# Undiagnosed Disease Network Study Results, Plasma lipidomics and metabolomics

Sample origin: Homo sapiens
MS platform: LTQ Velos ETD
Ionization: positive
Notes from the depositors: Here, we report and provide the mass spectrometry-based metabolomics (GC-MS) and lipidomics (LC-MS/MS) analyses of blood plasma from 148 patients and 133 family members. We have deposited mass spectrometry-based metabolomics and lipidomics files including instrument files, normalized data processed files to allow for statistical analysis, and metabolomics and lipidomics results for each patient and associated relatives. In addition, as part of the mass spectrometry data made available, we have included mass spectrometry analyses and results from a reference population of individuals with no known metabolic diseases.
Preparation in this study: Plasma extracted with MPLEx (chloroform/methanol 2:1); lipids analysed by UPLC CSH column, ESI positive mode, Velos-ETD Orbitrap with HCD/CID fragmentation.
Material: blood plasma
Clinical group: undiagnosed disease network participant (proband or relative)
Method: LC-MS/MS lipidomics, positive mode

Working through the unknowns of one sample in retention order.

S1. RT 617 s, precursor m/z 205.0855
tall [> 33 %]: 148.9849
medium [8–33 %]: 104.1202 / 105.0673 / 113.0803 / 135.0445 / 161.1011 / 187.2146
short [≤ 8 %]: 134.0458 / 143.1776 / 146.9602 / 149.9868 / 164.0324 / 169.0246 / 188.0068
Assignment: Ion formula probably C12H13O3+. This scan alone may not settle the call. Much of the strong signal is not assigned to this ion.

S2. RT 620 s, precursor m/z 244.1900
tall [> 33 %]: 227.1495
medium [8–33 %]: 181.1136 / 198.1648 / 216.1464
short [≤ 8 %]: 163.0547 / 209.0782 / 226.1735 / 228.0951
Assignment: Composition C13H26NO3+; not identified further. This scan alone may not settle the call.

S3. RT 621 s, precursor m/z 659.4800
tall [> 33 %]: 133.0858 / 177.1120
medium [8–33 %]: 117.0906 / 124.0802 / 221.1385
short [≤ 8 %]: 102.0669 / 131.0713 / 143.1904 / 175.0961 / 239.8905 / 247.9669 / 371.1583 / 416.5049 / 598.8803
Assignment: Low-mass fragments fit 133.0858 C6H13O3+, 117.0906 C6H13O2+. Often a marker: 133.0858 (polyethylene glycol unit); isomers are possible.

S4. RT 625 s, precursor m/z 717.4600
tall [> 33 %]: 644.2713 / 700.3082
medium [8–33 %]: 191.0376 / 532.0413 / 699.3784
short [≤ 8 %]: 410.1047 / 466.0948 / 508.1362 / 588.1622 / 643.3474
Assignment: Ion formula probably C42H61N4O6+. This scan alone may not settle the call. Much of the strong signal is not assigned to this ion.

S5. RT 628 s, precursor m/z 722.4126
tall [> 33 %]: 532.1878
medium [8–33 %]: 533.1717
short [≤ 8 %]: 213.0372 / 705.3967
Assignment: Ion formula probably C42H57N3NaO6+. This scan alone may not settle the call. Much of the strong signal is not assigned to this ion.

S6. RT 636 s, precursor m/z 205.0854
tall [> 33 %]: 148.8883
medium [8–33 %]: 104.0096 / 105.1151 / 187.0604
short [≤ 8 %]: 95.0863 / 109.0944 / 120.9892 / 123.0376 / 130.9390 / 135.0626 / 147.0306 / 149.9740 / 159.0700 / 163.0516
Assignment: Ion formula probably C12H13O3+. This scan alone may not settle the call. Much of the strong signal is not assigned to this ion.

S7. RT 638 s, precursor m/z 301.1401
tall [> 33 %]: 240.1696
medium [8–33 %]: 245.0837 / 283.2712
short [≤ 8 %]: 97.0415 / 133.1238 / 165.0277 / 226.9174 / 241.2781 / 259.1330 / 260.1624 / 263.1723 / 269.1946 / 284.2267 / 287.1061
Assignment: Ion formula probably C16H22NaO4+. This scan alone may not settle the call.

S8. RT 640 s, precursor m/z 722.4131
tall [> 33 %]: 532.2780 / 722.4112 [precursor]
medium [8–33 %]: 213.1250 [C13H18NaO+]
short [≤ 8 %]: 135.0805 / 184.0740 / 191.1425 [C13H19O+] / 247.2074 / 291.2314 / 330.2465 / 357.1414 / 637.4149
Assignment: [M+Na]+ of C42H57N3O6; best candidate, uncertain: Antioxidant TH-1790, Cc1cc(C(C)(C)C)c(O)c(C)c1Cn1c(=O)n(Cc2c(C)cc(C(C)(C)C)c(O)c2C)c(=O)n(Cc2c(C)cc(C(C)(C)C)c(O)c2C)c1=O. Class: Benzene and substituted derivatives. (p = 0.57).
Chance of each structure for C42H57N3O6 [M+Na]+: Antioxidant TH-1790, Cc1cc(C(C)(C)C)c(O)c(C)c1Cn1c(=O)n(Cc2c(C)cc(C(C)(C)C)c(O)c2C)c(=O)n(Cc2c(C)cc(C(C)(C)C)c(O)c2C)c1=O (0.57) | CCc1cc(Cn2c(=O)n(Cc3cc(CC)c(O)c(C(C)(C)C)c3)c(=O)n(Cc3cc(CC)c(O)c(C(C)(C)C)c3)c2=O)cc(C(C)(C)C)c1O (0.04) | CC(C)c1cc(Cn2c(=O)n(Cc3cc(C(C)C)c(O)c(C(C)C)c3)c(=O)n(Cc3cc(C(C)C)c(O)c(C(C)C)c3)c2=O)cc(C(C)C)c1O (0.04) | other (0.35)

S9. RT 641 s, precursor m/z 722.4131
tall [> 33 %]: 532.2323 / 533.2763 [C33H38N2NaO3+] / 705.4733
medium [8–33 %]: 636.8041 / 637.6138 / 664.6245 / 667.3405 / 704.4955
short [≤ 8 %]: 213.0426 / 634.4330 / 661.4832 / 662.3445 [C40H49NNaO6+ (C2H8N2 lost)] / 663.4308 / 690.5613
Assignment: [M+Na]+ of C42H57N3O6; best candidate, uncertain: Antioxidant TH-1790, Cc1cc(C(C)(C)C)c(O)c(C)c1Cn1c(=O)n(Cc2c(C)cc(C(C)(C)C)c(O)c2C)c(=O)n(Cc2c(C)cc(C(C)(C)C)c(O)c2C)c1=O. Class: Benzene and substituted derivatives. This scan alone may not settle the call. (p = 0.53).
Chance of each structure for C42H57N3O6 [M+Na]+: Antioxidant TH-1790, Cc1cc(C(C)(C)C)c(O)c(C)c1Cn1c(=O)n(Cc2c(C)cc(C(C)(C)C)c(O)c2C)c(=O)n(Cc2c(C)cc(C(C)(C)C)c(O)c2C)c1=O (0.53) | CCc1cc(Cn2c(=O)n(Cc3cc(CC)c(O)c(C(C)(C)C)c3)c(=O)n(Cc3cc(CC)c(O)c(C(C)(C)C)c3)c2=O)cc(C(C)(C)C)c1O (0.03) | CC(C)c1cc(Cn2c(=O)n(Cc3cc(C(C)C)c(O)c(C(C)C)c3)c(=O)n(Cc3cc(C(C)C)c(O)c(C(C)C)c3)c2=O)cc(C(C)C)c1O (0.03) | other (0.41)

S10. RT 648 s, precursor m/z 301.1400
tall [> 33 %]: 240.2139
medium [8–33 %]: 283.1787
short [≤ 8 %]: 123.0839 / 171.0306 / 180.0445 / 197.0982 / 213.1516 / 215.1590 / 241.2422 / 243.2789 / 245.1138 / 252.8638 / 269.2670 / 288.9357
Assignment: Ion formula probably C16H22NaO4+. This scan alone may not settle the call.

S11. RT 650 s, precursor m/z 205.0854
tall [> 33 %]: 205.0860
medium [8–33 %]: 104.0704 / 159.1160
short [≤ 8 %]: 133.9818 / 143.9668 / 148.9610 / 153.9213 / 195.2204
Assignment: Ion formula probably C12H13O3+.

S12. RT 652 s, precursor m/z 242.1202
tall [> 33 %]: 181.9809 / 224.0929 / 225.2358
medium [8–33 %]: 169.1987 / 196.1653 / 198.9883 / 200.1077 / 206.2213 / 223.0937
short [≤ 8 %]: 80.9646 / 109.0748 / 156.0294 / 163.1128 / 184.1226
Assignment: Ion formula probably C12H20NO2S+. This scan alone may not settle the call. Much of the strong signal is not assigned to this ion.

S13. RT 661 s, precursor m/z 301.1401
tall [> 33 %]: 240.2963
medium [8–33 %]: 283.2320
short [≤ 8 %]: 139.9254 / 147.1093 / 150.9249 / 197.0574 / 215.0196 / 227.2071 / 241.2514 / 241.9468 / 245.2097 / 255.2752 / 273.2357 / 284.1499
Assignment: Ion formula probably C16H22NaO4+. This scan alone may not settle the call.

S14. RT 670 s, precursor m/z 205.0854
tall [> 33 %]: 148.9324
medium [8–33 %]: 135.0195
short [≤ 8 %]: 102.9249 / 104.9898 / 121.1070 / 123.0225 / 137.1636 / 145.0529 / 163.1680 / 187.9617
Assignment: Ion formula probably C12H13O3+. This scan alone may not settle the call. Much of the strong signal is not assigned to this ion.

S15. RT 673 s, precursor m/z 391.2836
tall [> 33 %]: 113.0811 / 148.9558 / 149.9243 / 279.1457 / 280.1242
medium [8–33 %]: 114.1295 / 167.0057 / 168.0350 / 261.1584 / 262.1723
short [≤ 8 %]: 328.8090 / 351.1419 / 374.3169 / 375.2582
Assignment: Ion formula probably C24H39O4+. This scan alone may not settle the call. Much of the strong signal is not assigned to this ion.

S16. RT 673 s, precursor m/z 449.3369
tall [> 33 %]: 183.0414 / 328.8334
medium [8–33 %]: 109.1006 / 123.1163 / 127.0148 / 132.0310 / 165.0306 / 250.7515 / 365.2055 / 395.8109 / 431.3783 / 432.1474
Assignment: Ion formula probably C26H45N2O4+. This scan alone may not settle the call.

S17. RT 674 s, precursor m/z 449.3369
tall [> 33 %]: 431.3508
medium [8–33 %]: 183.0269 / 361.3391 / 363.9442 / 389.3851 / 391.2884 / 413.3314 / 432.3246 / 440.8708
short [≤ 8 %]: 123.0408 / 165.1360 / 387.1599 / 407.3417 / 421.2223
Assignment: Ion formula probably C26H45N2O4+. This scan alone may not settle the call. Much of the strong signal is not assigned to this ion.

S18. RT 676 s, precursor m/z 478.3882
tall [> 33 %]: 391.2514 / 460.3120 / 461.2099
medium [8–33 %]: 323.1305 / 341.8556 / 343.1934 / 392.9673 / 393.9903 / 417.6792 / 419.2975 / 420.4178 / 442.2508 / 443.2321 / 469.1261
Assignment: Ion formula probably C29H52NO4+. This scan alone may not settle the call. Much of the strong signal is not assigned to this ion.

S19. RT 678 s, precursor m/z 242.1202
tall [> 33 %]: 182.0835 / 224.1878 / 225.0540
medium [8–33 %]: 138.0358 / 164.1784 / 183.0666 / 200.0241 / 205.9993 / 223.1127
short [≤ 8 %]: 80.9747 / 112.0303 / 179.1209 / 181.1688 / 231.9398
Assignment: Ion formula probably C12H20NO2S+. This scan alone may not settle the call. Much of the strong signal is not assigned to this ion.

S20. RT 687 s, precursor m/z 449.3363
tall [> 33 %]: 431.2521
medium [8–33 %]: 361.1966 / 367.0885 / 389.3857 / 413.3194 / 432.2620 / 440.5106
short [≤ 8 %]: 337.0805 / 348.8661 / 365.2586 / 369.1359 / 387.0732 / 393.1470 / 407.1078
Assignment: Composition C26H45N2O4+; not identified further. This scan alone may not settle the call. Much of the strong signal is not assigned to this ion.

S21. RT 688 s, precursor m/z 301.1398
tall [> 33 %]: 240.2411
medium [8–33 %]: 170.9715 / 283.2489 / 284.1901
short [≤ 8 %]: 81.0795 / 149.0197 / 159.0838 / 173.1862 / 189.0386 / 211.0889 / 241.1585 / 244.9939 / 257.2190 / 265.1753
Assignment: Composition C16H22NaO4+; not identified further. This ion alone may not settle the call.

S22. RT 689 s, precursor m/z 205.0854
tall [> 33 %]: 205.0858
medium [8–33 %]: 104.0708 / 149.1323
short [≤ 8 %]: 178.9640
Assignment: Ion formula probably C12H13O3+.

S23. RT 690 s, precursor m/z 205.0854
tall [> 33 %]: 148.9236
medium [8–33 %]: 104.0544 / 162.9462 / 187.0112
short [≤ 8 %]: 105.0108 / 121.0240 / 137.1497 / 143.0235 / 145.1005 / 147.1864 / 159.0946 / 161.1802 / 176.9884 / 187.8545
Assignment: Ion formula probably C12H13O3+. This scan alone may not settle the call. Much of the strong signal is not assigned to this ion.

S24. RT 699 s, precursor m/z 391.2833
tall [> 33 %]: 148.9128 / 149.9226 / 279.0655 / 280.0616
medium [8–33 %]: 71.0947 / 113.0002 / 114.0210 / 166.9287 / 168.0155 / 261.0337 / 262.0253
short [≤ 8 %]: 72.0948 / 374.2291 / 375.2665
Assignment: Ion formula probably C24H39O4+. This scan alone may not settle the call. Much of the strong signal is not assigned to this ion.

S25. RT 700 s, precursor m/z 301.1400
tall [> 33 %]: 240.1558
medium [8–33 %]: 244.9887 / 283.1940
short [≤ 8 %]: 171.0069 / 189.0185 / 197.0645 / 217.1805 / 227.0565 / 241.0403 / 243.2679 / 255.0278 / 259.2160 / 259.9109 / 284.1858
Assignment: Ion formula probably C16H22NaO4+. This scan alone may not settle the call.

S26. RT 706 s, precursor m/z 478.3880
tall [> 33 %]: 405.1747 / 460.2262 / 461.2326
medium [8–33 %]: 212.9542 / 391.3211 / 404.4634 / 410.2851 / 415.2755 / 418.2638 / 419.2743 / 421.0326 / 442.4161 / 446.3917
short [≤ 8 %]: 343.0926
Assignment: Ion formula probably C29H52NO4+. This scan alone may not settle the call. Much of the strong signal is not assigned to this ion.

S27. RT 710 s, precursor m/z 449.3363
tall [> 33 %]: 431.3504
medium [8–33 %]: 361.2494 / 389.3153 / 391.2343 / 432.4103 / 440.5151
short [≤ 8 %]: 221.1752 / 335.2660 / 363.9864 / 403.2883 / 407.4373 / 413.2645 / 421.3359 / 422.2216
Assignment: Ion formula probably C26H45N2O4+. This scan alone may not settle the call. Much of the strong signal is not assigned to this ion.

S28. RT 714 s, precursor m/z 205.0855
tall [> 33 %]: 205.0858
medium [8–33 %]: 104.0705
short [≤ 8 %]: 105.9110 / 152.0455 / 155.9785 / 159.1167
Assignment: Ion formula probably C12H13O3+. This scan alone may not settle the call.

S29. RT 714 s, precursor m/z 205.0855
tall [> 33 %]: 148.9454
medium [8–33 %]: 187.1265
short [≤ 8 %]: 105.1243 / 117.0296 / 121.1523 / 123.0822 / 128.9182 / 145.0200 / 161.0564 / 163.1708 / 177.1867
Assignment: Ion formula probably C12H13O3+. This scan alone may not settle the call. Much of the strong signal is not assigned to this ion.
